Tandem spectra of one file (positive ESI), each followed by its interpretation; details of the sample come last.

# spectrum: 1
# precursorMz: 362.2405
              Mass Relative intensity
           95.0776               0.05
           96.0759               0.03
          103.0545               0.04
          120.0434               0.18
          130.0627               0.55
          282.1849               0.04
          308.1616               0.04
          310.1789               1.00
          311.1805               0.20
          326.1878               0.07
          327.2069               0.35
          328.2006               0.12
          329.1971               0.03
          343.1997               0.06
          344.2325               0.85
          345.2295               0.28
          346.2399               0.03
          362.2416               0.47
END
No confident formula. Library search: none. It comes off at 659 s.

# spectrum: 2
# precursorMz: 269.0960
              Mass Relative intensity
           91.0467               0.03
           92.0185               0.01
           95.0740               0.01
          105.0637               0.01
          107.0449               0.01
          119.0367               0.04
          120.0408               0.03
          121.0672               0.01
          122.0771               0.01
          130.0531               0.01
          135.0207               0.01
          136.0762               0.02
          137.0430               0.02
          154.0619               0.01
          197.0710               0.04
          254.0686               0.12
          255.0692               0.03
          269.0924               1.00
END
Best ion formula, uncertain: C15H13N2O3+. It comes off at 660 s.
Possible structures for C15H12N2O3 [M+H]+ (probability): Disperse Red 11, COc1cc(N)c2c(c1N)C(=O)c1ccccc1C2=O: 18% | not listed: 82%
Peak formulas, by exact mass: 269.0924: precursor | 197.0710: C12H9N2O+

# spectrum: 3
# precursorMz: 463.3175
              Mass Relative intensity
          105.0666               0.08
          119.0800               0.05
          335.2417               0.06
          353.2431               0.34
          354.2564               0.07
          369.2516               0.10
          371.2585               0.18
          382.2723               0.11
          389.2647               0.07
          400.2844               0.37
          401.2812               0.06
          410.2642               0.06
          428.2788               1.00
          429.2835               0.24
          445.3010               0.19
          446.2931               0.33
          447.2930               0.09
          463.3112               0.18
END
Neutral losses: NH3 to 446.2931, H2O + NH3 to 428.2788. No confident formula. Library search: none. It comes off at 662 s.

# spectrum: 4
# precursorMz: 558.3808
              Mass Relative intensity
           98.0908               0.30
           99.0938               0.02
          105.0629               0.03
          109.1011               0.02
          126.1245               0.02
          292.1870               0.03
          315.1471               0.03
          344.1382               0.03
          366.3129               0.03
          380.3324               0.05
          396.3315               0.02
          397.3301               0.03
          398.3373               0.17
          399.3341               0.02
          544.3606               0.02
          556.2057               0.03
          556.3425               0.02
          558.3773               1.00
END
Best ion formula, uncertain: C33H52NO6+. This scan alone may not settle the call. It comes off at 662 s.

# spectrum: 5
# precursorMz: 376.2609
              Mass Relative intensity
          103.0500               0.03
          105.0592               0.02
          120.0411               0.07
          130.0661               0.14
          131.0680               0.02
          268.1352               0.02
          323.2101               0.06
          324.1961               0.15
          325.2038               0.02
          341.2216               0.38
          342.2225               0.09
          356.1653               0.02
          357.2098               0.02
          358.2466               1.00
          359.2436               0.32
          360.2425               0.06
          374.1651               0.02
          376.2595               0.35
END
Neutral losses: H2O to 358.2466, H2O + NH3 to 341.2216. No confident formula. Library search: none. It comes off at 665 s.

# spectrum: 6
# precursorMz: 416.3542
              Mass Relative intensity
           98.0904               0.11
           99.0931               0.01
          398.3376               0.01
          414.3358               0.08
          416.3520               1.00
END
Ion formula C27H46NO2+; adduct and structure open. It comes off at 666 s.

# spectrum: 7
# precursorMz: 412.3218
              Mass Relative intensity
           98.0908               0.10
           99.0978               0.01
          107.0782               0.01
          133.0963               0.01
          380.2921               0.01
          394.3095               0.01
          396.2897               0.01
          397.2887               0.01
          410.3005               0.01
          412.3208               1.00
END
Ion formula C27H42NO2+; adduct and structure open. It comes off at 675 s.

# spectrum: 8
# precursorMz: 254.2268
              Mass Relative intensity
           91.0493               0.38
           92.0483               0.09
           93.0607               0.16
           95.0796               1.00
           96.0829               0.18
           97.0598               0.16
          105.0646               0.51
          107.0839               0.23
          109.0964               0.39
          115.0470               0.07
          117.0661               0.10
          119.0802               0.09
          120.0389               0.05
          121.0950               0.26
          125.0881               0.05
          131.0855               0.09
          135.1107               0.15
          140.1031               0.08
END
No confident formula. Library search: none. It comes off at 679 s.

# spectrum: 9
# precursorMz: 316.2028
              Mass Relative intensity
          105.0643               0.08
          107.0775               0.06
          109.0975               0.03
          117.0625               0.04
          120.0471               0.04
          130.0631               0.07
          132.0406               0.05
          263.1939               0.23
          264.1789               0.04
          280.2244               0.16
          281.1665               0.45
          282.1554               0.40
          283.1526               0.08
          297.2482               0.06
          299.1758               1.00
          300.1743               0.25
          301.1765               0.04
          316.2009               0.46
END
Neutral losses: NH3 to 299.1758, H2O + NH3 to 281.1665, HCl to 280.2244. Low-mass fragments fit 105.0643 C3H9N2O2+. No confident formula. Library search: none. It comes off at 681 s.

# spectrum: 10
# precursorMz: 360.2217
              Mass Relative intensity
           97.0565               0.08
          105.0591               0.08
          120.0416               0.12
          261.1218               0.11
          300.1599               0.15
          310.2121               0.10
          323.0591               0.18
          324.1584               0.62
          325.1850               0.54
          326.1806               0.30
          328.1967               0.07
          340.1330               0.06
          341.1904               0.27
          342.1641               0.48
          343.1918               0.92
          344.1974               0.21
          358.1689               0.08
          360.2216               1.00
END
Neutral losses: NH3 to 343.1918, H2O + NH3 to 325.1850. No confident formula. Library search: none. It comes off at 682 s.

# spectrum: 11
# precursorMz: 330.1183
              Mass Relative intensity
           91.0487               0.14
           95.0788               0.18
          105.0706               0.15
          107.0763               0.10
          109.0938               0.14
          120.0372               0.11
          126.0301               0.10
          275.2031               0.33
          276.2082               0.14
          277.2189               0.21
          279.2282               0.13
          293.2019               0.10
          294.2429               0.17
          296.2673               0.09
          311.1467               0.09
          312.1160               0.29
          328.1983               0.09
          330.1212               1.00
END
No confident formula. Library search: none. It comes off at 683 s.

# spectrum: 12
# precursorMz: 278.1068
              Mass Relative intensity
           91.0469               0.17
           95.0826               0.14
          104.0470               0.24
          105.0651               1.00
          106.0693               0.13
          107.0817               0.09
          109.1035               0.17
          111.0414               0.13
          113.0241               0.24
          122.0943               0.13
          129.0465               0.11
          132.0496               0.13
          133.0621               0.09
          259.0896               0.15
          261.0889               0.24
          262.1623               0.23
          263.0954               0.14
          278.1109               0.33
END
Neutral losses: C6H10O4 to 132.0496. Low-mass fragments fit 113.0241 C5H5O3+. No confident formula. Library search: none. It comes off at 688 s.

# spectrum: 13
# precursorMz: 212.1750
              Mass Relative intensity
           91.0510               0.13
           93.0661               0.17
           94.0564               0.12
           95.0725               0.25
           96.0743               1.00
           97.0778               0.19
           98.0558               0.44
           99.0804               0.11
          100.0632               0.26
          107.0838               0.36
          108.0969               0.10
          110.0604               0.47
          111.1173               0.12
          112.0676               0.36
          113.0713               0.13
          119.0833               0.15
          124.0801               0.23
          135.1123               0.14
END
Low-mass fragments fit 111.1173 C8H15+. No confident formula. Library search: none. It comes off at 698 s.

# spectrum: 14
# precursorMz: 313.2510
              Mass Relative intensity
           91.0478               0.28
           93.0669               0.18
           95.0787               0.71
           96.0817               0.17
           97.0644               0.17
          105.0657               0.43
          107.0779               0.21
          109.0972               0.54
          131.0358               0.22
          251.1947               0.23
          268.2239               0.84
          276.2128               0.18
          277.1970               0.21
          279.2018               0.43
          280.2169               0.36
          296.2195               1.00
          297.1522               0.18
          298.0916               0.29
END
No confident formula. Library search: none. It comes off at 703 s.

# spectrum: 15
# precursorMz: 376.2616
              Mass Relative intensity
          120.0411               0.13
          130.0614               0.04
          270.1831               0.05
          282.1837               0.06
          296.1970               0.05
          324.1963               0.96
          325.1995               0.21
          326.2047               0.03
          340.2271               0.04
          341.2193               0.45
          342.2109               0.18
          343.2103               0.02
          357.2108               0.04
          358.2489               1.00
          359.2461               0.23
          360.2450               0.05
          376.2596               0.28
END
Neutral losses: H2O to 358.2489. Ranked ion formulas (unconfirmed): C21H34N3O3+ (52% of fragment height). If right, neutral C21H33N3O3, [M+H]+. Under C21H34N3O3+: main product ions: 358.2489 C21H32N3O2+, 341.2193 C21H29N2O2+, 296.1970 C15H26N3O3+, 130.0614 C4H8N3O2+. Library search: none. It comes off at 721 s.

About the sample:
The study covers: Salinispora, Pseudomonas stutzeri, Pseudomonas plecoglossicida, Bacillus velezensis
Instrument: micrOTOF-Q II
Preparation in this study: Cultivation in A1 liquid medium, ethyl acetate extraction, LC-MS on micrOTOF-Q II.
Sample: material: culture extract; extract: ethyl acetate; medium: A1 liquid medium
Data set: Dataset Creation from GNPS Molcular Networking - LOTE03
Keywords: Marine, Bacteria
Accession: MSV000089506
